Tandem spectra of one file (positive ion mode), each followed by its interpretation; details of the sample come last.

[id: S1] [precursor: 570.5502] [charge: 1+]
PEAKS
570.5507;1000 precursor / 272.2979;185 /
254.2874;82 / 225.2226;182 C15H29O+ /
207.2124;25 C15H27+ / 172.2089;17 /
163.1492;19 C12H19+ / 158.1929;19 /
153.1284;23 C10H17O+ / 151.1492;19 C11H19+ /
149.1333;52 C11H17+ / 137.1335;40 C10H17+ /
135.1175;119 C10H15+ / 130.1620;9 /
125.1334;25 C9H17+ / 123.1175;82 C9H15+ /
121.1018;122 C9H13+ / 118.1612;11 /
117.1547;12 / 115.1398;16 /
112.1215;10 / 111.1177;65 C8H15+ /
111.0809;13 C7H11O+ / 110.1079;19 /
109.1018;170 C8H13+ / 107.0861;39 C8H11+ /
103.1395;11 / 102.1330;13 /
101.1268;10 / 100.1208;15 /
98.1087;9 / 97.1022;77 C7H13+ /
97.0653;12 / 96.0926;34 /
95.0860;297 C7H11+ / 93.0704;33 C7H9+
$$$$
Tentative composition C35H72NO4+. A better scan would help confirm this. Estimated probability 0.68. It comes off at 16.4 min.

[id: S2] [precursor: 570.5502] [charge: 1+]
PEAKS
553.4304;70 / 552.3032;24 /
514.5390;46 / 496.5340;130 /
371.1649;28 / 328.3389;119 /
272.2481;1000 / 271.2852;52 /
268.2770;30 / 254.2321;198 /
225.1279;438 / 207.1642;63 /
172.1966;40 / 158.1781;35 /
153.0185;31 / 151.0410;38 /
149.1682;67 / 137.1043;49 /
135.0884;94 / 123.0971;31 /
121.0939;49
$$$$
Tentative composition C35H72NO4+. A better scan would help confirm this. It comes off at 16.4 min.

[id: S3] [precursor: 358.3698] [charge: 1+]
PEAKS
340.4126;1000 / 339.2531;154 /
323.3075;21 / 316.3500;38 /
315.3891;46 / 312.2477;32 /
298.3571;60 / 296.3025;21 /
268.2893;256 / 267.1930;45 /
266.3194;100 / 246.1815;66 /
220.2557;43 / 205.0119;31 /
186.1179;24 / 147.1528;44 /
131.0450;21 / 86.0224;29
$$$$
Tentative composition C22H48NO2+. It comes off at 16.5 min.

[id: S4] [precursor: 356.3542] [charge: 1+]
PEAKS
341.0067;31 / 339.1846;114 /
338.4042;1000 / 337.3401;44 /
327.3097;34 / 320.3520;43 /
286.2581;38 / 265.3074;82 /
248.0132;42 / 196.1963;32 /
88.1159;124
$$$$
The ion is C22H46NO2+. Some main peaks are unassigned, so the spectrum may be mixed. It comes off at 16.5 min.

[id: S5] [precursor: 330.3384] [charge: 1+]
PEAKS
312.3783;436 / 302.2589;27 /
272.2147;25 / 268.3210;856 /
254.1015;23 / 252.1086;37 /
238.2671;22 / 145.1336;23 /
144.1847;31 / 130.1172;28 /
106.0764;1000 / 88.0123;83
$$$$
Tentative composition C20H44NO2+. It comes off at 16.5 min.

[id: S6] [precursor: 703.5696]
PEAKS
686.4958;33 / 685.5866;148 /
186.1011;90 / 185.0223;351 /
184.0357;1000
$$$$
Tentative composition C47H75O4+. A better scan would help confirm this. Some main peaks are unassigned, so the spectrum may be mixed. It comes off at 16.5 min.

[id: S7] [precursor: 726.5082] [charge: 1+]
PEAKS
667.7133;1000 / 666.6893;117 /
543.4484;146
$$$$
Tentative composition C38H74NNaO8P+. A better scan would help confirm this. Some main peaks are unassigned, so the spectrum may be mixed. It comes off at 16.6 min.

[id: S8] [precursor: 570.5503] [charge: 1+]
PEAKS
570.5505;1000 precursor / 379.9038;9 /
317.8193;9 / 272.2981;152 /
254.2873;85 / 225.2226;171 C15H29O+ /
212.2421;17 / 207.2124;27 C15H27+ /
172.2094;17 / 165.1651;9 /
163.1499;22 C12H19+ / 160.8648;9 /
158.1939;15 / 153.1290;21 C10H17O+ /
149.1333;49 C11H17+ / 137.1339;31 C10H17+ /
135.1176;101 C10H15+ / 130.1614;11 /
125.1338;22 C9H17+ / 123.1176;82 C9H15+ /
122.1092;10 / 121.1017;114 C9H13+ /
116.1496;11 / 114.1337;11 /
111.1179;70 C8H15+ / 110.1088;22 /
109.1017;182 C8H13+ / 107.0866;30 C8H11+ /
103.1402;15 / 102.1337;21 /
98.1098;10 / 97.1019;81 C7H13+ /
97.0658;11 / 96.0921;38 /
95.0860;303 C7H11+ / 93.0704;36 C7H9+
$$$$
Tentative composition C35H72NO4+. A better scan would help confirm this. Estimated probability 0.77. It comes off at 16.6 min.

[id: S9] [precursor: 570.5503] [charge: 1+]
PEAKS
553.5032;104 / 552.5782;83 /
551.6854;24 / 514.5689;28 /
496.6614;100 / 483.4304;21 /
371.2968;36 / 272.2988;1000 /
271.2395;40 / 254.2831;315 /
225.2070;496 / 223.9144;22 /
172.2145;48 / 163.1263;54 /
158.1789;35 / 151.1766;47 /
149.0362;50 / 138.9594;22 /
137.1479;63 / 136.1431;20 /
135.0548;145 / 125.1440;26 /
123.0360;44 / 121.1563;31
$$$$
Tentative composition C35H72NO4+. A better scan would help confirm this. Some main peaks are unassigned, so the spectrum may be mixed. It comes off at 16.6 min.

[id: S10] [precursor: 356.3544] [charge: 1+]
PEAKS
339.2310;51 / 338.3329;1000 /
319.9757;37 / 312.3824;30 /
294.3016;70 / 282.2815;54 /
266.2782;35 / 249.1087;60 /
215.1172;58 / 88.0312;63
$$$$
Tentative composition C22H46NO2+. Some main peaks are unassigned, so the spectrum may be mixed. It comes off at 16.7 min.

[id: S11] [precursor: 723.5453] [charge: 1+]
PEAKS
723.5471;50 precursor / 664.4714;442 C36H68NNaO6P+ /
540.4782;1000 C34H63NNaO2+ / 518.4971;26 /
500.4859;22 / 146.9827;160 C2H5NaO4P+
$$$$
Tentatively the lipid SM 34:2;O2 (C39H77N2O6P, [M+Na]+). Estimated probability 0.55. It comes off at 16.7 min.

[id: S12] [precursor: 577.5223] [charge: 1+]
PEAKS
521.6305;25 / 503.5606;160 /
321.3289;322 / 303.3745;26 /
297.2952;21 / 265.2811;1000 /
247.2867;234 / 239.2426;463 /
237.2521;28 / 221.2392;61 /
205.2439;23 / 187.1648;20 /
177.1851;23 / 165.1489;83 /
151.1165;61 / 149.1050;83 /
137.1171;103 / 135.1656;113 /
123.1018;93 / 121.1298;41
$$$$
The ion is C37H69O4+. A better scan would help confirm this. Some main peaks are unassigned, so the spectrum may be mixed. It comes off at 16.7 min.

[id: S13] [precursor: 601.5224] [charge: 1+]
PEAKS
601.5226;626 precursor / 367.2862;83 C22H39O4+ /
341.3074;249 C21H41O3+ / 313.2757;1000 C19H37O3+ /
311.2598;33 / 289.2541;34 /
271.2444;92 C20H31+ / 257.2493;31 /
243.2110;30 / 239.2385;127 C16H31O+ /
205.1961;175 C15H25+ / 177.1644;75 C13H21+ /
173.1335;58 C13H17+ / 163.1486;45 C12H19+ /
161.1331;31 / 159.1177;88 C12H15+ /
149.1335;78 C11H17+ / 145.1021;79 C11H13+ /
137.1336;76 C10H17+ / 135.1177;148 C10H15+ /
133.1024;54 C10H13+ / 131.0862;82 C10H11+ /
123.1175;187 C9H15+ / 123.0814;41 C8H11O+ /
121.1019;275 C9H13+ / 119.0862;90 C9H11+ /
117.0704;28 / 111.1176;49 C8H15+ /
109.1018;326 C8H13+ / 107.0862;283 C8H11+ /
105.0706;61 C8H9+ / 97.1017;155 C7H13+ /
97.0654;84 C6H9O+ / 95.0861;493 C7H11+ /
93.0704;358 C7H9+ / 91.0548;86 C7H7+
$$$$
Tentative composition C39H69O4+. It comes off at 16.7 min.

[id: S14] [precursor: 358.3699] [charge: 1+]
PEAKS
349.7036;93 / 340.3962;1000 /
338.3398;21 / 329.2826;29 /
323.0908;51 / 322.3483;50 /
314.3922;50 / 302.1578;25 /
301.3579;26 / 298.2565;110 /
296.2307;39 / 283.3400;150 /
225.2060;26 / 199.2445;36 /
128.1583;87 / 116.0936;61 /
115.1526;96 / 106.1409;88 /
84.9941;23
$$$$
Tentative composition C22H48NO2+. It comes off at 16.8 min.

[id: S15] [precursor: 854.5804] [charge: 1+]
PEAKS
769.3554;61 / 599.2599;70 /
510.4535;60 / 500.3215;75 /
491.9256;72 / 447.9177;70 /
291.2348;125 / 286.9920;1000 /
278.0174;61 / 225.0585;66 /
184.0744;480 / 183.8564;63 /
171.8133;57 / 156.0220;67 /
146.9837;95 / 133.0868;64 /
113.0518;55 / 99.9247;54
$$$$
Tentative composition C43H85NO13P+. A better scan would help confirm this. It comes off at 16.8 min.

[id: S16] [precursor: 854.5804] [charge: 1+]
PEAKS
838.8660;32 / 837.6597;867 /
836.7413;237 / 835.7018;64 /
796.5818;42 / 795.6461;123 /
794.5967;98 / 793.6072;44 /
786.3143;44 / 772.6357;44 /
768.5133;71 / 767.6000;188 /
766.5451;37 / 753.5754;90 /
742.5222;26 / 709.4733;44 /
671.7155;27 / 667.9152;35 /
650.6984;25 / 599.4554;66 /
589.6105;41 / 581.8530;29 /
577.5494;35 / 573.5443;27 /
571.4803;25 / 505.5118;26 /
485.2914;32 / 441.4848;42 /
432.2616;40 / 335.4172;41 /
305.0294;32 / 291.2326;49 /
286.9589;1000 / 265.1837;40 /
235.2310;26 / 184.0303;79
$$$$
Tentative composition C43H85NO13P+. A better scan would help confirm this. It comes off at 16.8 min.

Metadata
Species: Homo sapiens
Mass spectrometer: LTQ Orbitrap Velos
Study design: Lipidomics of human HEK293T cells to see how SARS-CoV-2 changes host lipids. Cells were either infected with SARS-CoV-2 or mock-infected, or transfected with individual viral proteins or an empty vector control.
Sample metadata: treatment: GFP plasmid; time: 48 h; strain: HEK293T; material: cells
Data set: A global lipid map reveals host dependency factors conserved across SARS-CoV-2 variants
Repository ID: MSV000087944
